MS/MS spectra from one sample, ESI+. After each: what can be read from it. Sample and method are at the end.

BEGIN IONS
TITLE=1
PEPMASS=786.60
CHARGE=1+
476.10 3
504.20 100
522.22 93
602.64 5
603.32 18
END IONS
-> Best ion formula, uncertain: C44H85NO8P+. Retention time: 1488 s.

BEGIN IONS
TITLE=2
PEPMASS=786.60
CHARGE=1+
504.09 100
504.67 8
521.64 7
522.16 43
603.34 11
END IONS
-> Best ion formula, uncertain: C44H85NO8P+. Retention time: 1493 s.

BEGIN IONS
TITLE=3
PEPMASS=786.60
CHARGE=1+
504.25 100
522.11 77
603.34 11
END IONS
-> Best ion formula, uncertain: C44H85NO8P+. Retention time: 1499 s.

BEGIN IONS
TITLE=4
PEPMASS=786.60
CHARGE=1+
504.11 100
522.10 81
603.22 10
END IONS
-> Best ion formula, uncertain: C44H85NO8P+. Retention time: 1502 s.

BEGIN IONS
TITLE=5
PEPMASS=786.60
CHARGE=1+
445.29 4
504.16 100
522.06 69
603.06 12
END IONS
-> Best ion formula, uncertain: C44H85NO8P+. Retention time: 1505 s.

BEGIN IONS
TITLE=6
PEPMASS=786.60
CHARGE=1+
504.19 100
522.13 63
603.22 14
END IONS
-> Best ion formula, uncertain: C44H85NO8P+. Retention time: 1507 s.

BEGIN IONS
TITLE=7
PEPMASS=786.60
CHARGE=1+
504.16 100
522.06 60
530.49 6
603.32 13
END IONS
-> Best ion formula, uncertain: C44H85NO8P+. Retention time: 1508 s.

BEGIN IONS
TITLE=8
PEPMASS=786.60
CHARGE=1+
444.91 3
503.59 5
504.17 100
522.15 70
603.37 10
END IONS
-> Best ion formula, uncertain: C44H85NO8P+. A better scan would help confirm this. Retention time: 1509 s.

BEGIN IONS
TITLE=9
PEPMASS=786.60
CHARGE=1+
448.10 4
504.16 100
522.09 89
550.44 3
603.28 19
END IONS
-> Best ion formula, uncertain: C44H85NO8P+. Retention time: 1510 s.

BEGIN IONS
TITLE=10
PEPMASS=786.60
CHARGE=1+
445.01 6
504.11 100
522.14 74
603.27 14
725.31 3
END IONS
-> Best ion formula, uncertain: C44H85NO8P+. A better scan would help confirm this. Retention time: 1513 s.

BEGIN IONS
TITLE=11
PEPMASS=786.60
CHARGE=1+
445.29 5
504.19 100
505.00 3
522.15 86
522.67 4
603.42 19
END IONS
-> Best ion formula, uncertain: C44H85NO8P+. Retention time: 1514 s.

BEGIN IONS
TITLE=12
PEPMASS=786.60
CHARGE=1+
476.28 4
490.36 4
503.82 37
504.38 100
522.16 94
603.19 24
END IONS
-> Best ion formula, uncertain: C44H85NO8P+. Retention time: 1515 s.

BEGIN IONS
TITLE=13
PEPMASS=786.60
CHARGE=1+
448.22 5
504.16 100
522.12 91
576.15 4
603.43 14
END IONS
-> Best ion formula, uncertain: C44H85NO8P+. Retention time: 1517 s.

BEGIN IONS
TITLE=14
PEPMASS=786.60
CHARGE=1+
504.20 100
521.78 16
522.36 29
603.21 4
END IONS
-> Best ion formula, uncertain: C44H85NO8P+. Retention time: 1518 s.

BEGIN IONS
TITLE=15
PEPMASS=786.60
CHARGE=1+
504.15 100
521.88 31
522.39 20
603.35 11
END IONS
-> Best ion formula, uncertain: C44H85NO8P+. Retention time: 1520 s.

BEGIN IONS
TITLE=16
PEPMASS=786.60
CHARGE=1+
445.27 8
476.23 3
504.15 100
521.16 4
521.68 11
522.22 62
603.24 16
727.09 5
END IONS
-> Best ion formula, uncertain: C44H85NO8P+. A better scan would help confirm this. Retention time: 1522 s.

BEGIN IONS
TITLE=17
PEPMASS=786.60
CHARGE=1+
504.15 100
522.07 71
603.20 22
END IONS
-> Best ion formula, uncertain: C44H85NO8P+. Retention time: 1524 s.

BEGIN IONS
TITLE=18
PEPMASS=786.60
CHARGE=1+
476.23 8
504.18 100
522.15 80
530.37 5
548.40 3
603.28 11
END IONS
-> Best ion formula, uncertain: C44H85NO8P+. Retention time: 1530 s.

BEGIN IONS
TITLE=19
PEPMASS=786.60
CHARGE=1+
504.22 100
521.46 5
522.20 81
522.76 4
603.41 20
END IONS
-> Best ion formula, uncertain: C44H85NO8P+. A better scan would help confirm this. Retention time: 1534 s.

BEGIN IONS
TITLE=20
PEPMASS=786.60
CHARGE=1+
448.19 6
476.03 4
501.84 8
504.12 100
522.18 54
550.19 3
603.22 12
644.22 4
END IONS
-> Best ion formula, uncertain: C44H85NO8P+. A better scan would help confirm this. Retention time: 1537 s.

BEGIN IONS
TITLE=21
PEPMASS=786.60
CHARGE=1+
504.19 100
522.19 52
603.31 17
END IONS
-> Best ion formula, uncertain: C44H85NO8P+. A better scan would help confirm this. Retention time: 1538 s.

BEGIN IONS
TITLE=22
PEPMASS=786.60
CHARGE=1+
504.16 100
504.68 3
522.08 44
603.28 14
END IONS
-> Best ion formula, uncertain: C44H85NO8P+. A better scan would help confirm this. Retention time: 1540 s.

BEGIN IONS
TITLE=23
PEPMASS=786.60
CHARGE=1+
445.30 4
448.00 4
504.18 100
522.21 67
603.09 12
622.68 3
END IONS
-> Best ion formula, uncertain: C44H85NO8P+. A better scan would help confirm this. Retention time: 1544 s.

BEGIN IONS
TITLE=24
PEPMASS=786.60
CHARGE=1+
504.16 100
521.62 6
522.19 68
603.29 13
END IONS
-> Best ion formula, uncertain: C44H85NO8P+. Retention time: 1547 s.

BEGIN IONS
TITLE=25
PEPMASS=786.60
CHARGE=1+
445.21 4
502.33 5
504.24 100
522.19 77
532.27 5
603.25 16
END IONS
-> Best ion formula, uncertain: C44H85NO8P+. Retention time: 1548 s.

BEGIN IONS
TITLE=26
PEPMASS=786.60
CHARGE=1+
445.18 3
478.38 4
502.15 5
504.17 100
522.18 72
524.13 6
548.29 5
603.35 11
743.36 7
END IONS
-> Best ion formula, uncertain: C44H85NO8P+. Retention time: 1549 s.

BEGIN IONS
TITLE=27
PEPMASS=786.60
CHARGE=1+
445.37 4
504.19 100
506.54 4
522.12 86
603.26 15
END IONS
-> Best ion formula, uncertain: C44H85NO8P+. A better scan would help confirm this. Retention time: 1551 s.

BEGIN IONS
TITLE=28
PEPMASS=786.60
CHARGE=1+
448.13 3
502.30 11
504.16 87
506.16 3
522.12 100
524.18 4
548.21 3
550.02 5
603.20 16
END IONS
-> Best ion formula, uncertain: C44H85NO8P+. Retention time: 1552 s.

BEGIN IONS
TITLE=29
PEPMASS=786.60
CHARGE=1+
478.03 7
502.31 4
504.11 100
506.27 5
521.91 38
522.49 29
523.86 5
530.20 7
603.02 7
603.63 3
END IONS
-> Best ion formula, uncertain: C44H85NO8P+. A better scan would help confirm this. Retention time: 1553 s.

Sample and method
Organism or sample type: Homo sapiens
Preparation in this study: Lipid extraction from cultured fibroblasts; lipidomics by LC-MS.
Treatment: human cytomegalovirus infection
Material: fibroblast cells
Study: MetaboLights MTBLS652 - GNPS Infection-Induced Peroxisome Biogenesis Is a Metabolic Strategy for Herpesvirus Replication
Tags: GNPS Metabolomics MetaboLights
MassIVE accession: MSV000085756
